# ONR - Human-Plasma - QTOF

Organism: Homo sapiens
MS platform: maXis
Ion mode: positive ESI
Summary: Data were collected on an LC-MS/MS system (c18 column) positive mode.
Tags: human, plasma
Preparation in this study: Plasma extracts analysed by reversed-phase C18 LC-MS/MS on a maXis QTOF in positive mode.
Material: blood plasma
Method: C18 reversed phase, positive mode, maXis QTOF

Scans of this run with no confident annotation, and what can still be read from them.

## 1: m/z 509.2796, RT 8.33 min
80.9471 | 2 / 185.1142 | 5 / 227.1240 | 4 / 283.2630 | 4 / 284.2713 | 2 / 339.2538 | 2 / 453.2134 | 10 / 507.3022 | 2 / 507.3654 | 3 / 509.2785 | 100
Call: Tentative composition C29H43NaO4P+. Another ion of the same compound would help confirm this.

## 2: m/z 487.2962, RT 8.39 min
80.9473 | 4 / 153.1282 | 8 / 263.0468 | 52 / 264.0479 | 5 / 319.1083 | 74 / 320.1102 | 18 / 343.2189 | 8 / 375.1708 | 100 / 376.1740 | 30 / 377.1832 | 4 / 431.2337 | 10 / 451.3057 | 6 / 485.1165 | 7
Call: Tentatively CC(C)(C)c1cc2c(c(C(C)(C)C)c1)OP(=O)(O)Oc1c(cc(C(C)(C)C)cc1C(C)(C)C)C2 (C29H43O4P, [M+H]+). Class: Organic phosphoric acids and derivatives. Estimated probability 0.58.
Structure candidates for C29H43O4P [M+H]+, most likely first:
  CC(C)(C)c1cc2c(c(C(C)(C)C)c1)OP(=O)(O)Oc1c(cc(C(C)(C)C)cc1C(C)(C)C)C2: 58%
  other: 42%
Peak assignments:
  319.1083 C17H20O4P+ loss of C12H24
  375.1708 C21H28O4P+ loss of C8H16
  377.1832 C21H30O4P+ loss of C8H14
  431.2337 C25H36O4P+ loss of C4H8

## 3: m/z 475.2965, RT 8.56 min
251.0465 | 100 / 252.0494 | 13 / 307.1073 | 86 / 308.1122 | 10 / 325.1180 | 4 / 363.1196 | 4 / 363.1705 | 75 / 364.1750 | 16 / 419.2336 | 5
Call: Ion C28H44O4P+, likely [M+H]+ of C28H43O4P; structure open. Class: Organic phosphoric acids and derivatives. Estimated probability 0.90.
Structure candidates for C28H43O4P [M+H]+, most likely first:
  bis(2,4-ditert-butylphenyl) hydrogen phosphate, CC(C)(C)c1ccc(OP(=O)(O)Oc2ccc(C(C)(C)C)cc2C(C)(C)C)c(C(C)(C)C)c1: 30%
  bis(2,6-ditert-butylphenyl) hydrogen phosphate, CC(C)(C)c1cccc(C(C)(C)C)c1OP(=O)(O)Oc1c(C(C)(C)C)cccc1C(C)(C)C: 7%
  CC(C)(C)CC(C)(C)c1ccc(OP(=O)(O)Oc2ccc(C(C)(C)CC(C)(C)C)cc2)cc1: 4%
  bis(3,5-ditert-butylphenyl) hydrogen phosphate, CC(C)(C)c1cc(OP(=O)(O)Oc2cc(C(C)(C)C)cc(C(C)(C)C)c2)cc(C(C)(C)C)c1: 3%
  other: 56%
Peak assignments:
  307.1073 C16H20O4P+ loss of C12H24
  363.1705 C20H28O4P+ loss of C8H16
  419.2336 C24H36O4P+ loss of C4H8
